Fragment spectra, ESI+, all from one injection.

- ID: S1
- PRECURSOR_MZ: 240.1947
107.085(10) = C8H11+
125.094(6) = C8H13O+
152.103(5)
173.074(3)
181.156(15) = C12H21O+
228.033(6)
240.196(100) = precursor
Best ion formula, uncertain: C14H26NO2+. This scan alone may not settle the call. Retention 824 s.

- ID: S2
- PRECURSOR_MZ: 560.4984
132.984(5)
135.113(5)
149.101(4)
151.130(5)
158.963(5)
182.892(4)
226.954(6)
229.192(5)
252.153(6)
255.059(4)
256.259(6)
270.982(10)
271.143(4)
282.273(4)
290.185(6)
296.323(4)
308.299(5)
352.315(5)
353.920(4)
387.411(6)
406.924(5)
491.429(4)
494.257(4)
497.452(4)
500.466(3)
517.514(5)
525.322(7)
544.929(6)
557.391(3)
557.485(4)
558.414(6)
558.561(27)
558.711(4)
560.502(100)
Best ion formula, uncertain: C34H67NNaO3+. This ion alone may not settle the call. Retention 825 s.

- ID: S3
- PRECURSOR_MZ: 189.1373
106.907(6)
119.059(8) = C7H7N2+
120.077(5)
134.014(4)
134.098(48) = C9H12N+
135.100(14)
145.090(7)
146.084(4)
148.115(16)
149.120(74)
150.122(17)
158.079(4)
159.086(7)
172.118(7)
173.100(6)
174.128(6)
174.890(3)
187.119(6)
189.138(100) = precursor
Ion formula C12H17N2+; adduct and structure open. This scan alone may not settle the call. Retention 829 s.

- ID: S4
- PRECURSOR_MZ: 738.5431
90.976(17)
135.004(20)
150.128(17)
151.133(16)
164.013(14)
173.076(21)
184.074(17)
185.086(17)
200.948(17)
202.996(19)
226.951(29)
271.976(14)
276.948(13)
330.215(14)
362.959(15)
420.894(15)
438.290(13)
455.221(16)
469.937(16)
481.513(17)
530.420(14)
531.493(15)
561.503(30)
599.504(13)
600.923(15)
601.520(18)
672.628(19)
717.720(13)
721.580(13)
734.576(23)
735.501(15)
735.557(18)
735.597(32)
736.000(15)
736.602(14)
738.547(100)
Best ion formula, uncertain: C40H78NNaO7P+. This ion alone may not settle the call. Retention 831 s.

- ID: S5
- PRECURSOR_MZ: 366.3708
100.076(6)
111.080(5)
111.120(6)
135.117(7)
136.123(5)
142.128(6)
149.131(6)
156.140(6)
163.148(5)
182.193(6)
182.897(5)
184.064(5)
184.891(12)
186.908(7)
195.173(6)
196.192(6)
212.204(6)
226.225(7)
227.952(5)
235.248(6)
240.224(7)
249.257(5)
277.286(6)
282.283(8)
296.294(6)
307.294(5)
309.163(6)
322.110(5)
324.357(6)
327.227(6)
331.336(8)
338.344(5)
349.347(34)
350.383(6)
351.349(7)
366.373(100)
Best ion formula, uncertain: C24H48NO+. This scan alone may not settle the call. Retention 833 s.

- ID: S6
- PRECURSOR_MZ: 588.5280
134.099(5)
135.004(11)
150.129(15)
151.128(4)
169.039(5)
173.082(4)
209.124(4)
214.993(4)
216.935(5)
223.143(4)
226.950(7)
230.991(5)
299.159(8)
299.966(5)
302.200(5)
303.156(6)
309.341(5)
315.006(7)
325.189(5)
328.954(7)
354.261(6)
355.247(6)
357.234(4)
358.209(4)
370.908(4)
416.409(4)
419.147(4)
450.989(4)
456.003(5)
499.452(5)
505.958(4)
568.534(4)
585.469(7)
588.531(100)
Best ion formula, uncertain: C36H71NNaO3+. This ion alone may not settle the call. Retention 833 s.

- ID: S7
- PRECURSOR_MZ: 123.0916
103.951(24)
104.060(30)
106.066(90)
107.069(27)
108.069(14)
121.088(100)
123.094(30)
Ion formula C7H11N2+; adduct and structure open. This scan alone may not settle the call. Retention 835 s.

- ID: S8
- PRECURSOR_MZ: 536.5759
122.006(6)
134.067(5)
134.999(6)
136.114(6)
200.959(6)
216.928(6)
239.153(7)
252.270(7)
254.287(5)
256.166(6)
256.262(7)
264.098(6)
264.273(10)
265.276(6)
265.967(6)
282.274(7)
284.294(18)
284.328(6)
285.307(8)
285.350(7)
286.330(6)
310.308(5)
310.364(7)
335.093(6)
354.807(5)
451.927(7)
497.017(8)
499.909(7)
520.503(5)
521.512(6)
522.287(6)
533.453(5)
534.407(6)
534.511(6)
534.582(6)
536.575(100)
Best ion formula, uncertain: C36H74NO+. This scan alone may not settle the call. Retention 837 s.

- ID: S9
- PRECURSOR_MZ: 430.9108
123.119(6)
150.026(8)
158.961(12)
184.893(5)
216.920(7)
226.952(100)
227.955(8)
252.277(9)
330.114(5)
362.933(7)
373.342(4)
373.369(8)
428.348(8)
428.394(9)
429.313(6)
Reads as inorganic or metal-containing ion. Retention 839 s.

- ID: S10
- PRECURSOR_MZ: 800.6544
119.083(9)
136.112(17) = C9H14N+
150.128(19) = C10H16N+
151.123(11)
252.268(36) = C17H34N+
258.949(10)
264.268(100) = C18H34N+
265.270(29)
282.280(21) = C18H36NO+
331.229(12)
356.339(9)
499.229(12)
510.269(10)
518.375(9)
523.617(11)
558.560(12) = C38H72NO+
600.867(9)
602.580(13)
604.616(14)
605.680(9)
610.922(9)
620.600(48) = C40H78NO3+
621.603(26)
629.483(12) = C36H70O6P+
646.989(9)
664.628(10)
669.867(10)
733.605(10) = C42H86O7P+
760.920(9)
780.657(10)
782.649(60) = C46H89NO6P+
783.652(46)
784.657(10)
784.922(12)
797.644(12)
798.603(10)
A weak lead: PC O-38:2, C46H90NO7P, [M+H]+. Retention 844 s.

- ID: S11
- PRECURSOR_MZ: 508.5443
97.100(1) = C7H13+
102.090(1) = C5H12NO+
135.004(2)
135.111(1)
147.120(1)
180.090(1)
186.186(1) = C11H24NO+
196.075(1)
201.205(1)
214.220(1)
256.262(11) = C16H34NO+
256.302(1) = C17H38N+
257.267(1)
257.309(1)
260.945(1)
284.294(6) = C18H38NO+
284.337(1)
285.296(2)
285.926(1)
298.311(2) = C19H40NO+
309.983(1)
327.332(1)
340.358(2) = C22H46NO+
382.422(2)
403.175(1)
463.353(1)
464.361(2)
465.376(2)
465.504(1) = C32H65O+
466.372(1)
469.338(1)
486.554(1)
505.405(1)
505.510(1)
506.567(1)
508.547(100) = precursor
Ion C34H70NO+, likely [M+H]+ of C34H69NO; structure open. Retention 845 s.
Chance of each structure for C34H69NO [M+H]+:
- 43% N-octadecylhexadecanamide, CCCCCCCCCCCCCCCCCCNC(=O)CCCCCCCCCCCCCCC
- 10% N-hexadecyloctadecanamide, CCCCCCCCCCCCCCCCCC(=O)NCCCCCCCCCCCCCCCC
- 47% not listed

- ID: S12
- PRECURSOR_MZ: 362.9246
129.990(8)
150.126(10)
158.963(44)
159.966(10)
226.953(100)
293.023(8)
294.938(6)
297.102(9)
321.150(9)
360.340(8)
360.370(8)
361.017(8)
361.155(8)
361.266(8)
Reads as inorganic or metal-containing ion. Retention 851 s.

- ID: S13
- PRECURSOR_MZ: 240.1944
108.092(5)
125.106(6)
137.133(6) = C10H17+
152.106(6) = C9H14NO+
157.144(6)
163.151(5)
175.027(5)
180.111(6)
180.175(6) = C12H22N+
181.156(16) = C12H21O+
182.168(5)
185.940(4)
209.066(3)
222.188(6)
238.163(4)
240.197(100) = precursor
Best ion formula, uncertain: C14H26NO2+. This scan alone may not settle the call. Retention 856 s.

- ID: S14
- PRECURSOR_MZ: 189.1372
106.066(5) = C7H8N+
115.049(5)
119.078(9)
132.085(5)
133.082(7)
134.096(88) = C9H12N+
135.098(10)
136.104(7)
145.078(7)
146.079(4)
146.096(5) = C10H12N+
147.932(5)
148.109(14)
149.119(62)
150.121(7)
158.096(4) = C11H12N+
159.111(3)
160.110(15) = C11H14N+
161.110(7)
172.113(6) = C12H14N+
174.126(15)
175.088(5)
175.129(6)
187.116(10)
187.234(5)
189.139(100) = precursor
Ion formula C12H17N2+; adduct and structure open. This scan alone may not settle the call. Retention 861 s.

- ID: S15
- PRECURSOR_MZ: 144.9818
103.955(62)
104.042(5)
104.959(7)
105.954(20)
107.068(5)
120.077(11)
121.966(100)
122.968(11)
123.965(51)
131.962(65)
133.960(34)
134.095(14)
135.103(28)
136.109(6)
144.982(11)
Reads as inorganic or metal-containing ion. Retention 862 s.

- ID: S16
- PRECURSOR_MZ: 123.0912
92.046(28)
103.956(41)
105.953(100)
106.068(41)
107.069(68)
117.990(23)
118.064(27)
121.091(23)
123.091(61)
Ion formula C7H11N2+; adduct and structure open. This scan alone may not settle the call. Retention 865 s.

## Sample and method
Sample origin: Fusobacterium nucleatum
Mass spectrometer: maXis
Preparation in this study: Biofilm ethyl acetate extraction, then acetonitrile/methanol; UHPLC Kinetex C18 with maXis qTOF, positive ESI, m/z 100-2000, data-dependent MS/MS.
Run details: material: biofilm extract
Study: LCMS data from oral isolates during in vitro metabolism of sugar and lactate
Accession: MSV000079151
